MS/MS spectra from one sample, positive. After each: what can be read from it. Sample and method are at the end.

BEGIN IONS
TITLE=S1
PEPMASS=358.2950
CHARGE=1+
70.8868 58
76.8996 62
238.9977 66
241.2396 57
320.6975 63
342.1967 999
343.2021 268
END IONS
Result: Ion formula probably C20H40NO4+. This ion alone may not settle the call. Observed at 668 s.

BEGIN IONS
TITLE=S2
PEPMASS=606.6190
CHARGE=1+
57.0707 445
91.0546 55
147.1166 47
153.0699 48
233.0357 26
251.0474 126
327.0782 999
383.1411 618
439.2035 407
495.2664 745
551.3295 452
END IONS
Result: Low-mass fragments fit 91.0546 C7H7+, 57.0707 C4H9+. Observed at 678 s.

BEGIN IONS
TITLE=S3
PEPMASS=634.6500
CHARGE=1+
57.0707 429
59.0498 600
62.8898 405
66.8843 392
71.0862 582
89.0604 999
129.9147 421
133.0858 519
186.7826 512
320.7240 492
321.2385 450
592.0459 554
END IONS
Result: Ion formula probably C42H84NO2+. Observed at 635 s.

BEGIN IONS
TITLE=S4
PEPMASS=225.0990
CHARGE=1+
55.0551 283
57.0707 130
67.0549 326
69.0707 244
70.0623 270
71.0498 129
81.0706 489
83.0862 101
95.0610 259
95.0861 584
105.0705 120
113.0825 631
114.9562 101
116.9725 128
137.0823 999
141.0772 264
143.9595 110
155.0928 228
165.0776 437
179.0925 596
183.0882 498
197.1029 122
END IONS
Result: Likely formula C9H12N4O3 ([M+H]+, ion C9H13N4O3+). A better scan would help confirm this. Estimated probability 0.79. Observed at 689 s.
Fragment ions: 55.0551 C4H7+; 57.0707 C4H9+; 67.0549 C5H7+; 69.0707 C5H9+; 71.0498 C4H7O+; 81.0706 C6H9+; 83.0862 C6H11+; 95.0610 C5H7N2+; 95.0861 C7H11+; 113.0825 C4H9N4+; 137.0823 C6H9N4+ (C3H4O3 lost); 141.0772 C5H9N4O+ (C4H4O2 lost); 155.0928 C6H11N4O+ (C3H2O2 lost); 165.0776 C7H9N4O+ (C2H4O2 lost); 179.0925 C8H11N4O+ (CH2O2 lost); 183.0882 C7H11N4O2+ (C2H2O lost); 197.1029 C8H13N4O2+ (CO lost)

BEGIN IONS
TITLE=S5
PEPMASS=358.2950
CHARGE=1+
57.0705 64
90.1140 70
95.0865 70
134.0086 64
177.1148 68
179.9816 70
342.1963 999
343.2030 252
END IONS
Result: Low-mass fragments fit 95.0865 C7H11+, 57.0705 C4H9+. Observed at 633 s.

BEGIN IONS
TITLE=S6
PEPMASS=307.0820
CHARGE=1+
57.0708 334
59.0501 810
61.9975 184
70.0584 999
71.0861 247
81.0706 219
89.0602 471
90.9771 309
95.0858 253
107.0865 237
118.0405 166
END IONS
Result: Low-mass fragments fit 107.0865 C8H11+, 95.0858 C7H11+, 89.0602 C4H9O2+, 81.0706 C6H9+, 71.0861 C5H11+, 59.0501 C3H7O+, 57.0708 C4H9+. Observed at 667 s.

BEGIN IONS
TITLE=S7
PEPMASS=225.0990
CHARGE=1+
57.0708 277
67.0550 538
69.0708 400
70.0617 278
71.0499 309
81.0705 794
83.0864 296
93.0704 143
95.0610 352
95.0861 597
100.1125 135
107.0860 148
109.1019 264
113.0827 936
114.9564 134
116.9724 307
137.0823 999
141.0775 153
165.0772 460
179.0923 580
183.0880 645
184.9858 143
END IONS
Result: Likely formula C9H12N4O3 ([M+H]+, ion C9H13N4O3+). A better scan would help confirm this. Estimated probability 0.78. Observed at 665 s.
Fragment ions: 57.0708 C4H9+; 67.0550 C5H7+; 69.0708 C5H9+; 71.0499 C4H7O+; 81.0705 C6H9+; 83.0864 C6H11+; 93.0704 C7H9+; 95.0610 C5H7N2+; 95.0861 C7H11+; 113.0827 C4H9N4+; 137.0823 C6H9N4+ (C3H4O3 lost); 141.0775 C5H9N4O+ (C4H4O2 lost); 165.0772 C7H9N4O+ (C2H4O2 lost); 179.0923 C8H11N4O+ (CH2O2 lost); 183.0880 C7H11N4O2+ (C2H2O lost)

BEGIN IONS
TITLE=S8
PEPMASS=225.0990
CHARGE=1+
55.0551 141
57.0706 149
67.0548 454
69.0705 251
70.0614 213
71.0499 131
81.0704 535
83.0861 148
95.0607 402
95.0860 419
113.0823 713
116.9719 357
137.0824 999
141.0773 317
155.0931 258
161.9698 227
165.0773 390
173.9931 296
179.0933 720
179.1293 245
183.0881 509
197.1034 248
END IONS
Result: Likely formula C9H12N4O3 ([M+H]+, ion C9H13N4O3+). A better scan would help confirm this. Estimated probability 0.79. Observed at 638 s.
Fragment ions: 55.0551 C4H7+; 57.0706 C4H9+; 67.0548 C5H7+; 69.0705 C5H9+; 71.0499 C4H7O+; 81.0704 C6H9+; 83.0861 C6H11+; 95.0607 C5H7N2+; 95.0860 C7H11+; 113.0823 C4H9N4+; 137.0824 C6H9N4+ (C3H4O3 lost); 141.0773 C5H9N4O+ (C4H4O2 lost); 155.0931 C6H11N4O+ (C3H2O2 lost); 165.0773 C7H9N4O+ (C2H4O2 lost); 179.0933 C8H11N4O+ (CH2O2 lost); 183.0881 C7H11N4O2+ (C2H2O lost); 197.1034 C8H13N4O2+ (CO lost)

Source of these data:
Sample origin: Papio
Acquired on: Q Exactive
Preparation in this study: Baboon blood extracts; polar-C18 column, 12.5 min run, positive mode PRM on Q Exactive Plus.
Material: blood
Method: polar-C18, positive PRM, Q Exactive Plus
Project: Massive UTEP BB Pos PRM 04192019
